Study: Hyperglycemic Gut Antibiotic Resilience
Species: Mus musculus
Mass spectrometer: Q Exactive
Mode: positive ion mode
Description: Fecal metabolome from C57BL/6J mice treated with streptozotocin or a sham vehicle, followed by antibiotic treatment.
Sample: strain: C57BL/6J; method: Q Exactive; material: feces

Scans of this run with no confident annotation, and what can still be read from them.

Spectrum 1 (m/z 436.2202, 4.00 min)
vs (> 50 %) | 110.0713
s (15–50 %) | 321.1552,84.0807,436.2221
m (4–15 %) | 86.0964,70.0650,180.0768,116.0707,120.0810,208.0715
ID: Small ions: 110.0713 C5H8N3+, 86.0964 C5H12N+, 84.0807 C5H10N+. No formula scored well. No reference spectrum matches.

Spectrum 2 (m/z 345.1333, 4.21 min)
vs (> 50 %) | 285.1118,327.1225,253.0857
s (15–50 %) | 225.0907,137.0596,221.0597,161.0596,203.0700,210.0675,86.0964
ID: Mass differences fit H2O to 327.1225, C2H4O2 to 285.1118. Small ions: 86.0964 C5H12N+. No formula scored well. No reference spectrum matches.

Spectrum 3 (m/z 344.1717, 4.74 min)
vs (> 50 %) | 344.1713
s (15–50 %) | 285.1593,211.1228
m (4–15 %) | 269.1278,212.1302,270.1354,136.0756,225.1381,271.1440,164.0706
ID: Mass differences fit C5H8O4 to 212.1302. Small ions: 136.0756 C8H10NO+. No formula scored well. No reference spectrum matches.

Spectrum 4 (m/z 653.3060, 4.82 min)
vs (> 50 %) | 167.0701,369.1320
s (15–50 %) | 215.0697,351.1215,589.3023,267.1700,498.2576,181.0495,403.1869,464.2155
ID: Ranked ion formulas (unconfirmed): C35H45N2O10+ (100% of fragment height). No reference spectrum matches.

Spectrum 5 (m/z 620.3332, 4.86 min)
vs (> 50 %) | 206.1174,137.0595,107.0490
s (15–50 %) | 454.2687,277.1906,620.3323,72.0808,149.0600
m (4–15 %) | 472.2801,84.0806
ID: Ion C35H46N3O7+, likely [M+H]+ of C35H45N3O7; structure open.
Possible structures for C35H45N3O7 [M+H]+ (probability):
COc1cc(CCC(=O)NCCCCN(CCCNC(=O)CCc2ccc(O)cc2)C(=O)CCc2ccc(O)cc2)ccc1O (in silico) (0.11)
COc1cc(CCC(=O)N(CCCCNC(=O)CCc2ccc(O)cc2)CCCNC(=O)CCc2ccc(O)cc2)ccc1O (in silico) (0.03)
not listed (0.86)

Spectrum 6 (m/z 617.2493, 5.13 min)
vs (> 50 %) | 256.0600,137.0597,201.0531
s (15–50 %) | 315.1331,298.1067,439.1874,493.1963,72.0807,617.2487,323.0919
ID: Ion C34H37N2O9+, likely [M+H]+ of C34H36N2O9; structure open.

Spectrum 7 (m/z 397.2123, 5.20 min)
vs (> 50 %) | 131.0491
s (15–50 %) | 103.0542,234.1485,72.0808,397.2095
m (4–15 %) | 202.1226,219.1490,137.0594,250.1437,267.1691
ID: Ion C23H29N2O4+, likely [M+H]+ of C23H28N2O4; structure open. Likely class: Cinnamic acids and derivatives.
Possible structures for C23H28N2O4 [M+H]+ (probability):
COc1cc(CCC(=O)NCCCCNC(=O)C=Cc2ccccc2)ccc1O (in silico) (0.20)
not listed (0.80)

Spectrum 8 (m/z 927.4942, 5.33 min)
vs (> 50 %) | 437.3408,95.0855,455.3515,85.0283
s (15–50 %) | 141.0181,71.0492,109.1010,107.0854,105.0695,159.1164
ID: Small ions: 95.0855 C7H11+, 85.0283 C4H5O2+, 71.0492 C4H7O+. No formula scored well. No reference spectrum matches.

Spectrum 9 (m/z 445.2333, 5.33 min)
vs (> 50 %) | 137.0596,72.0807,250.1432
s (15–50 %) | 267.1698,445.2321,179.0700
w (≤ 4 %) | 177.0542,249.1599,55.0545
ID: Tentatively JBIR-94, COc1cc(CCC(=O)NCCCCNC(=O)CCc2ccc(O)c(OC)c2)ccc1O (C24H32N2O6, [M+H]+). Likely class: Phenols.
Possible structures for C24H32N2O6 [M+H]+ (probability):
JBIR-94, COc1cc(CCC(=O)NCCCCNC(=O)CCc2ccc(O)c(OC)c2)ccc1O (0.69)
not listed (0.31)

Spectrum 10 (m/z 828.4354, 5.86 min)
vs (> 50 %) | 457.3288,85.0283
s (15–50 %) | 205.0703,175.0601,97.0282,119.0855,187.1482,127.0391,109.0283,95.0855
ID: Small ions: 119.0855 C9H11+, 97.0282 C5H5O2+, 85.0283 C4H5O2+. No formula scored well. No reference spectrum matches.

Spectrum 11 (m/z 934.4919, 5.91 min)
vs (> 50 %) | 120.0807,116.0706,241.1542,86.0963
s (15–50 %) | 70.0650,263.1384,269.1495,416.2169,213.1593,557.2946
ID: Small ions: 120.0807 C8H10N+, 116.0706 C5H10NO2+, 86.0963 C5H12N+. No formula scored well. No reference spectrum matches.

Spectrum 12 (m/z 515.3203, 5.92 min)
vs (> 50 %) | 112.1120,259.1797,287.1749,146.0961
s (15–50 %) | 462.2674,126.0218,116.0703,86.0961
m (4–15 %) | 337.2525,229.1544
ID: Ion C28H43N4O5+, likely [M+H]+ of C28H42N4O5; structure open.

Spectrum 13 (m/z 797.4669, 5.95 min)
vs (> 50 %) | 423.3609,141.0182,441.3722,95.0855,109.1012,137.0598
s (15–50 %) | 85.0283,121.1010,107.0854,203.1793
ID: Assigned ions: 441.3722 C30H49O2+, 423.3609 C30H47O+, 141.0182 C6H5O4+, 95.0855 C7H11+. Tentatively Soyasaponin III, CC1(C)CC(O)C2(C)CCC3(C)C(=CCC4C5(C)CCC(OC6OC(C(=O)O)C(O)C(O)C6OC6OC(CO)C(O)C(O)C6O)C(C)(CO)C5CCC43C)C2C1 or a related isomer (C42H68O14, [M+H]+).
Possible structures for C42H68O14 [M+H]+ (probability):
Soyasaponin III, CC1(C)CC(O)C2(C)CCC3(C)C(=CCC4C5(C)CCC(OC6OC(C(=O)O)C(O)C(O)C6OC6OC(CO)C(O)C(O)C6O)C(C)(CO)C5CCC43C)C2C1 (0.29)
not listed (0.71)

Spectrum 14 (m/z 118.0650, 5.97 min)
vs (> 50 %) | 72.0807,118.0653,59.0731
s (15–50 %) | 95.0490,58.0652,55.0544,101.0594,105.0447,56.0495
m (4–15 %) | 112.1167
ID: Ion formula C8H8N+; adduct and structure open.

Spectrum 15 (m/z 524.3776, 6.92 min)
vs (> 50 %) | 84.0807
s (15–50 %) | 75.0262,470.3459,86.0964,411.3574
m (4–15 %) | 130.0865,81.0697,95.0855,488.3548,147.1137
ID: Mass differences fit 3 H2O to 470.3459. Small ions: 130.0865 C6H12NO2+, 86.0964 C5H12N+, 84.0807 C5H10N+. Ranked ion formulas (unconfirmed): C30H54NO4S+ (90% of fragment height). The first would be C30H53NO4S as [M+H]+. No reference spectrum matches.

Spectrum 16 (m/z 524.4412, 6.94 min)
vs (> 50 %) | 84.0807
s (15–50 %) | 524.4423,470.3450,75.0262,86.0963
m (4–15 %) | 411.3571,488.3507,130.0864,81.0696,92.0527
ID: Ion C30H58N3O4+, likely [M+H]+ of C30H57N3O4; structure open. Likely class: Carboxylic acids and derivatives. This scan alone may not settle the call.

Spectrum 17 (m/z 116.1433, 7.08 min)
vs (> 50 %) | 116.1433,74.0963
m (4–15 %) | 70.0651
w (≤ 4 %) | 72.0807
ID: Mass differences fit C3H6 to 74.0963. Ion C7H18N+, likely [M+H]+ of C7H17N; structure open. Likely class: Organonitrogen compounds.
Possible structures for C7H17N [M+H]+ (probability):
Butylisopropylamine, CCCCNC(C)C (0.17)
methanidyl(dipropyl)azanium, [CH2-][NH+](CCC)CCC (0.03)
not listed (0.80)

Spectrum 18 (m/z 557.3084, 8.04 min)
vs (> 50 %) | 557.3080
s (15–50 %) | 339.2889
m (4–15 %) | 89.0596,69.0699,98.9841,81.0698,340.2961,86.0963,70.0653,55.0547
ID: Small ions: 89.0596 C4H9O2+, 81.0698 C6H9+, 69.0699 C5H9+. No formula scored well. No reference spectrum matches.

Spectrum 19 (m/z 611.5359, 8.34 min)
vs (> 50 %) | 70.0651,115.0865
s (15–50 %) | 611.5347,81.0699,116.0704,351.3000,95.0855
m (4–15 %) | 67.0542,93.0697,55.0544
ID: Ion C36H71N2O5+, likely [M+H]+ of C36H70N2O5; structure open. Likely class: Carboxylic acids and derivatives. This scan alone may not settle the call.

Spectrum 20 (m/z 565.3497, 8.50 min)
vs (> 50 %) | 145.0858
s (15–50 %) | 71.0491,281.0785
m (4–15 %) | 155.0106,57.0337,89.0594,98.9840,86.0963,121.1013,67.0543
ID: Ion formula probably C28H54O9P+.

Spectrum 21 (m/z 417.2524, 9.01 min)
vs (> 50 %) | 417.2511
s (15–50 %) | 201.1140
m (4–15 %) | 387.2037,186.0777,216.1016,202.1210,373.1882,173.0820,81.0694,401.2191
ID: Small ions: 173.0820 C9H9N4+, 81.0694 C6H9+. No formula scored well. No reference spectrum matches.

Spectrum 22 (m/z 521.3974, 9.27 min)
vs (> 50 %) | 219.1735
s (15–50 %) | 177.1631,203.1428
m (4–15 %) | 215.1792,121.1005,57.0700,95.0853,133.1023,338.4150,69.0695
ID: Small ions: 121.1005 C9H13+, 95.0853 C7H11+, 57.0700 C4H9+. Ranked ion formulas (unconfirmed): C35H53O3+ (88% of fragment height). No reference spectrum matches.

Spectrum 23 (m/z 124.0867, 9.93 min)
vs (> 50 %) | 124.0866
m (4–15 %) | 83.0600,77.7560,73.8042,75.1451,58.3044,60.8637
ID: Ion formula C6H10N3+; adduct and structure open. This scan alone may not settle the call.
